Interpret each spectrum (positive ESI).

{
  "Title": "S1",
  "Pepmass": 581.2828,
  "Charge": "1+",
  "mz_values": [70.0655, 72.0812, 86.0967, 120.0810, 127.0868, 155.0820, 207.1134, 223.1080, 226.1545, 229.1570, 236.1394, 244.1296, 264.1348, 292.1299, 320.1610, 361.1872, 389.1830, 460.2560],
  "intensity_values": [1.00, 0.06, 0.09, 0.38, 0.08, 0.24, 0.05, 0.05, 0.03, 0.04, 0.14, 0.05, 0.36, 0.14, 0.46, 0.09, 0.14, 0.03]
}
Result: Fragments with one fitting formula: 155.0820 C7H11N2O2+, 127.0868 C6H11N2O+, 120.0810 C8H10N+, 86.0967 C5H12N+, 72.0812 C4H10N+, 70.0655 C4H8N+. Tentative formulas, best first: C27H41N4O10+ 0.26. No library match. RT = 5.5 min

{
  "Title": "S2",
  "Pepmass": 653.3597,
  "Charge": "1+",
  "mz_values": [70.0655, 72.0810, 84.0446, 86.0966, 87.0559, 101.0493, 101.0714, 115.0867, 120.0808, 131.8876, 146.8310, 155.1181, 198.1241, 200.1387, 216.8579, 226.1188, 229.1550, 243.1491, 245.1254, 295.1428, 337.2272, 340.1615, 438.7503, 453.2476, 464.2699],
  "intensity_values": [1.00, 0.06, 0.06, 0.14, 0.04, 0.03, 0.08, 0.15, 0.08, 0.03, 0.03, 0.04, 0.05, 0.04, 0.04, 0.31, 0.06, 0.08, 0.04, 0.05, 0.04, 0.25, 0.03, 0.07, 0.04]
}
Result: Ion C29H49N8O9+, likely [M+H]+ of C29H48N8O9; structure open. Confidence 0.86. RT = 5.8 min.
Peak formulas, by exact mass: 295.1428: C14H15N8+; 243.1491: C15H19N2O+; 229.1550: C11H21N2O3+; 226.1188: C10H16N3O3+; 198.1241: C9H16N3O2+; 155.1181: C8H15N2O+; 120.0808: C8H10N+; 115.0867: C5H11N2O+; 101.0714: C4H9N2O+; 87.0559: C3H7N2O+; 86.0966: C5H12N+; 84.0446: C4H6NO+; 72.0810: C4H10N+; 70.0655: C4H8N+

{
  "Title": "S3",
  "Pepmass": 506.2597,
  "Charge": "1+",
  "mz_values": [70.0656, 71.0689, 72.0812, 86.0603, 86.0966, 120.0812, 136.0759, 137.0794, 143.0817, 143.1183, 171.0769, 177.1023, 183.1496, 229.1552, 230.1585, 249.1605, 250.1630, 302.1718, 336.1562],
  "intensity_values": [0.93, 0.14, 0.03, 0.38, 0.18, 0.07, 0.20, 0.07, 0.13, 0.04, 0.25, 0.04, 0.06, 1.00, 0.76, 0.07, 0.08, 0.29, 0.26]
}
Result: Ion C24H36N5O7+, likely [M+H]+ of C24H35N5O7; structure open. This scan alone may not settle the call. Confidence 0.79. RT = 4.9 min.
Peak formulas, by exact mass: 336.1562: C16H22N3O5+ loss of C8H14N2O2; 302.1718: C13H24N3O5+; 249.1605: C14H21N2O2+; 229.1552: C11H21N2O3+; 183.1496: C10H19N2O+; 177.1023: C10H13N2O+; 171.0769: C7H11N2O3+; 143.0817: C6H11N2O2+; 136.0759: C8H10NO+; 120.0812: C8H10N+; 86.0966: C5H12N+; 86.0603: C4H8NO+; 70.0656: C4H8N+

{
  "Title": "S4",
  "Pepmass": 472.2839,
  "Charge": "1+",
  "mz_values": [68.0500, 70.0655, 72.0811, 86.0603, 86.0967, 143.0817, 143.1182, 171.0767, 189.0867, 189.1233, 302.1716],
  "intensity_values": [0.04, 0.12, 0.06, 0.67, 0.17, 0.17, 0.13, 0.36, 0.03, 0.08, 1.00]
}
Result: Fragments with one fitting formula: 171.0767 C7H11N2O3+, 143.1182 C7H15N2O+, 143.0817 C6H11N2O2+, 86.0967 C5H12N+, 86.0603 C4H8NO+, 72.0811 C4H10N+, 70.0655 C4H8N+. No confident formula. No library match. RT = 4.2 min

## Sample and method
Organism or sample type: Eubacterium hallii
Instrument: Q Exactive
Time: 120 h
Extract: methanol-water (4:1)
Method: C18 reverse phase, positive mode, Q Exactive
Setting: anaerobic culture
Medium: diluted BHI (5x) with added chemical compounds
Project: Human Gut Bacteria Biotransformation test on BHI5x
